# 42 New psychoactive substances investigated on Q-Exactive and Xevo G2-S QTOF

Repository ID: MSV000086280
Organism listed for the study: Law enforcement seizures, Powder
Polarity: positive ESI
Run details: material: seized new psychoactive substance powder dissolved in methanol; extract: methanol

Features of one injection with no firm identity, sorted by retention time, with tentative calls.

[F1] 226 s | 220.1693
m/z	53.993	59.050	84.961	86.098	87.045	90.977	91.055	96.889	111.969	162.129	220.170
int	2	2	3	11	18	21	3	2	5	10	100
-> Ion formula C14H22NO+; adduct and structure open. A better scan would help confirm this.

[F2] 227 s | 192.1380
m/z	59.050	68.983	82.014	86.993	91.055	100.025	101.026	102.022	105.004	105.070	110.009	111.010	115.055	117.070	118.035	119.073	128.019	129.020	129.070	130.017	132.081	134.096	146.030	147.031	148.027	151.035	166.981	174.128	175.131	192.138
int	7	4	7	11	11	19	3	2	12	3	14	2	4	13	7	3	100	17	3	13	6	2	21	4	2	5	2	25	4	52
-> Tentative composition C12H18NO+. Much of the strong signal is not assigned to this ion.

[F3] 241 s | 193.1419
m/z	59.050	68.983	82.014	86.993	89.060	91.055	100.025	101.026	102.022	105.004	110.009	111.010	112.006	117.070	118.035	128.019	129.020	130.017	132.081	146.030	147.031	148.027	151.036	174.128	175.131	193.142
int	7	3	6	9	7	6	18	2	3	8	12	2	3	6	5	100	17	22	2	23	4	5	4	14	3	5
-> Tentative composition C12H18NO+. What was isolated is the M+1 isotope of that ion.

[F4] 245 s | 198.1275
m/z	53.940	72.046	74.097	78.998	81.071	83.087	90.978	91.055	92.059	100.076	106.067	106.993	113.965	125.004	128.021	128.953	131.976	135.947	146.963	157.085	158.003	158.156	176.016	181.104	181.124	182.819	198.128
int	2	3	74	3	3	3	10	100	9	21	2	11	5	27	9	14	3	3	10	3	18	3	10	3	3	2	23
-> Ion formula C14H16N+; adduct and structure open.

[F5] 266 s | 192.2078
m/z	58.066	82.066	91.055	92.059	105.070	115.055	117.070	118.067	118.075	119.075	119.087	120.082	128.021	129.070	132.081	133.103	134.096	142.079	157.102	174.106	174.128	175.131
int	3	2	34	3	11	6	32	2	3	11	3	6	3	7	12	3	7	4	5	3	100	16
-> No formula scored well. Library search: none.

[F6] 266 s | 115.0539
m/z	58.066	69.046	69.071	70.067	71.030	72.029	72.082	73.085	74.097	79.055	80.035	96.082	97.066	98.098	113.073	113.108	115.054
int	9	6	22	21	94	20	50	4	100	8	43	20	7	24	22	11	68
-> By mass alone: 79.055 C6H7+. No formula scored well. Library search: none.

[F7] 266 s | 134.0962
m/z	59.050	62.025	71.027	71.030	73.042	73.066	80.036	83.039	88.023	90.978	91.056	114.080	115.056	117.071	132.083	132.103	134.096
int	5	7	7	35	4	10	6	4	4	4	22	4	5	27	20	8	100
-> Ion formula C9H12N+; adduct and structure open.

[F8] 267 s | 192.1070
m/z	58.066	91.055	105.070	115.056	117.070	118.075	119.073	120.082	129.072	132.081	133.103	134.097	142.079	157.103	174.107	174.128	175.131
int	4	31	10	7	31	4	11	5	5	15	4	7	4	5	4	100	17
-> No formula scored well. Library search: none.

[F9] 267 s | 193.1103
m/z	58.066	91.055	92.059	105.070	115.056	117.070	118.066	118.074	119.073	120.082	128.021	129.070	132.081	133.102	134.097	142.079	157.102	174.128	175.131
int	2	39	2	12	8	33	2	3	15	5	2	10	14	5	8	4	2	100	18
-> No formula scored well. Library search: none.

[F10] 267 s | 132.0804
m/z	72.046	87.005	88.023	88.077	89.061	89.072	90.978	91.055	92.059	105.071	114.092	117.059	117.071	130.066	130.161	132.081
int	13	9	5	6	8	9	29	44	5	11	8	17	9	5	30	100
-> Ion formula C9H10N+; adduct and structure open.

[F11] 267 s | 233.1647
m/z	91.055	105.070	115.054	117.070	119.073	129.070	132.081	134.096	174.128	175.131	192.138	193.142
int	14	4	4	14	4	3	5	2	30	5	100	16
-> Tentative composition C14H21N2O+. (p = 0.81).
Fragment ions: m/z 91.055 C7H7+; m/z 105.070 C8H9+; m/z 117.070 C9H9+; m/z 132.081 C9H10N+; m/z 174.128 C12H16N+ (C2H5NO lost); m/z 192.138 C12H18NO+ (C2H3N lost)

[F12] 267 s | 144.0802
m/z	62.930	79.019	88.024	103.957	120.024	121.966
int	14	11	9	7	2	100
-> Reads as inorganic or metal-containing ion. (p = 0.80)

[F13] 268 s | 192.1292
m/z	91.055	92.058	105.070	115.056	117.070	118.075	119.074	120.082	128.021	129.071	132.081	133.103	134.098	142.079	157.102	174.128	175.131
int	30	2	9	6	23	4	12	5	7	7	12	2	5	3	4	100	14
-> No formula scored well. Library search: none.

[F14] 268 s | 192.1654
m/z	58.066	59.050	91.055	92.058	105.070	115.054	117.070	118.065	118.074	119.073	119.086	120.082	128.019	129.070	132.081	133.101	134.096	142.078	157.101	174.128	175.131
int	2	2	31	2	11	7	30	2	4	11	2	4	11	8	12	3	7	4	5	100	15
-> No formula scored well. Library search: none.

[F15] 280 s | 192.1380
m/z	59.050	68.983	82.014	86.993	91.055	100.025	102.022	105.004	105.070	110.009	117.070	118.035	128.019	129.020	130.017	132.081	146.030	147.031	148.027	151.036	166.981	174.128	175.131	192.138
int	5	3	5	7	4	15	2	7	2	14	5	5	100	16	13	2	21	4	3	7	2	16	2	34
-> Tentative composition C12H18NO+. A better scan would help confirm this. Much of the strong signal is not assigned to this ion.
